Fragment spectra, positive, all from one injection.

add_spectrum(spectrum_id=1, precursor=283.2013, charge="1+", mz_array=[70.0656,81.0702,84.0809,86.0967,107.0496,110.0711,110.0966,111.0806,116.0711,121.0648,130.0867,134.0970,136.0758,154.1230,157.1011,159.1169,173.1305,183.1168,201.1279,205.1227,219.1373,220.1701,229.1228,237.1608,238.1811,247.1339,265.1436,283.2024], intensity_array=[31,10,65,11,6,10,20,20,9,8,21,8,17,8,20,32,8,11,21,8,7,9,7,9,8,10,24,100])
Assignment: Best ion formula, uncertain: C15H27N2O3+. A better scan would help confirm this. Estimated probability 0.87. Observed at 2.5 min.
Fragment ions: 70.0656 C4H8N+; 81.0702 C6H9+; 84.0809 C5H10N+; 86.0967 C5H12N+; 107.0496 C7H7O+; 110.0966 C7H12N+; 111.0806 C7H11O+; 116.0711 C5H10NO2+; 121.0648 C8H9O+; 130.0867 C6H12NO2+; 134.0970 C9H12N+; 136.0758 C8H10NO+; 154.1230 C9H16NO+; 157.1011 C12H13+; 159.1169 C12H15+; 183.1168 C14H15+; 201.1279 C14H17O+; 205.1227 C13H17O2+; 219.1373 C14H19O2+; 220.1701 C14H22NO+; 237.1608 C13H21N2O2+; 238.1811 C14H24NO2+; 283.2024 C15H27N2O3+ (precursor)

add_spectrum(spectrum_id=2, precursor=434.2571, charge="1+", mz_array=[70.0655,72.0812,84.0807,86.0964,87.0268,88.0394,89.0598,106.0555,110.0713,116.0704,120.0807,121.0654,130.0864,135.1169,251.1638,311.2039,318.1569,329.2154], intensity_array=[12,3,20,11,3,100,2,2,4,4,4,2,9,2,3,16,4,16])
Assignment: Tentative formulas, best first: C21H40NO6S+, score 0.84. If right, neutral C21H39NO6S, [M+H]+. If C21H40NO6S+: fragments: 329.2154 C18H33O3S+, 311.2039 C18H31O2S+, 130.0864 C6H12NO2+, 120.0807 C8H10N+, 116.0704 C5H10NO2+, 88.0394 C3H6NO2+, 86.0964 C5H12N+, 84.0807 C5H10N+, 70.0655 C4H8N+. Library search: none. Observed at 2.6 min.

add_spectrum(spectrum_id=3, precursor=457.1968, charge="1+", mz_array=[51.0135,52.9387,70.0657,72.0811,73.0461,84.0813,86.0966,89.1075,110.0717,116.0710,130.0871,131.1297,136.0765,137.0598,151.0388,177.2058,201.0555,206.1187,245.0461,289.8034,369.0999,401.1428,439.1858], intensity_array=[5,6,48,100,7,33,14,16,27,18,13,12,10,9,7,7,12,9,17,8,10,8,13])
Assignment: Precursor loses H2O to 439.1858. Low-mass fragments fit 131.1297 C5H15N4+, 116.0710 C5H10NO2+, 89.1075 C4H13N2+, 86.0966 C5H12N+, 84.0813 C5H10N+, 72.0811 C4H10N+, 70.0657 C4H8N+. No confident formula. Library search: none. Observed at 2.6 min.

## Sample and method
Species: Mus musculus
Mass spectrometer: Q Exactive
Strain: C57BL/6N
Material: stool
Method: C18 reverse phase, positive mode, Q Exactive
Sleep: ad libitum
Time: pre sleep deprivation
Extract: methanol-water (1:1)
Treatment: BBS (control)
Latitude and longitude as deposited: 42.06 N, 87.67 W
Project: ONR Primary - Stool
